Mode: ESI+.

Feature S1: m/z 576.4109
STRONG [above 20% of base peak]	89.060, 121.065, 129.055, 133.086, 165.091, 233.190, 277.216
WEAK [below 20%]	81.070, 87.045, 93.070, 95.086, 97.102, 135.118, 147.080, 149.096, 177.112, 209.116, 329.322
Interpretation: Tentatively CCCCCCCCc1ccc(OCCOCCOCCOCCOCCOCCOCCOCCO)cc1 or a related isomer (C30H54O9, [M+NH4]+). Eluted at 5.9 min.
Possible structures for C30H54O9 [M+NH4]+ (probability): Anapoe-X-114, CC(C)(C)CC(C)(C)c1ccc(OCCOCCOCCOCCOCCOCCOCCOCCO)cc1: 0.30; CCCCCCCCc1ccc(OCCOCCOCCOCCOCCOCCOCCOCCO)cc1: 0.11; something else: 0.59
Annotated peaks: m/z 277.216 C18H29O2+; m/z 233.190 C16H25O+; m/z 177.112 C8H17O4+; m/z 165.091 C10H13O2+; m/z 147.080 C10H11O+; m/z 133.086 C6H13O3+; m/z 129.055 C6H9O3+; m/z 121.065 C8H9O+; m/z 95.086 C7H11+; m/z 93.070 C7H9+; m/z 89.060 C4H9O2+; m/z 87.045 C4H7O2+; m/z 81.070 C6H9+

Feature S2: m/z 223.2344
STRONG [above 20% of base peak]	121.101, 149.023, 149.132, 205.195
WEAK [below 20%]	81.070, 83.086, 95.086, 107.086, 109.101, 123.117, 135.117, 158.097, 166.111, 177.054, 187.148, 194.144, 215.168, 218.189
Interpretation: Formula: undetermined. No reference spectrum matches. Eluted at 5.9 min.

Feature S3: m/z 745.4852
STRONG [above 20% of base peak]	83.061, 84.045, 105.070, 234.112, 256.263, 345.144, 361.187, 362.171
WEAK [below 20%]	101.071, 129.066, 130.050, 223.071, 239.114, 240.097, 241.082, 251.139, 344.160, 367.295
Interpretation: Fragments with one fitting formula: 130.050 C5H8NO3+, 129.066 C5H9N2O2+, 105.070 C8H9+, 101.071 C4H9N2O+, 84.045 C4H6NO+, 83.061 C4H7N2+. Possible markers: 84.045 (glutamate or glutamine fragment). Formula: undetermined. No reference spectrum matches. Eluted at 5.9 min.

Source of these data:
Source: Streptomyces albus
Mass spectrometer: Q Exactive
Preparation in this study: Grown on ISP2 agar 6 days; extracted with butanol or methanol; Q Exactive LC-MS/MS.
Study design: Streptomyces albus J1074 was grown on ISP2 agar for 6 days and extracted with butanol and methanol. An uninoculated ISP2 agar extract serves as the medium blank for metabolite profiling.
Run details: strain: J1074; medium: ISP2 agar; time: 6 days
Study: Streptomyces albus J1074
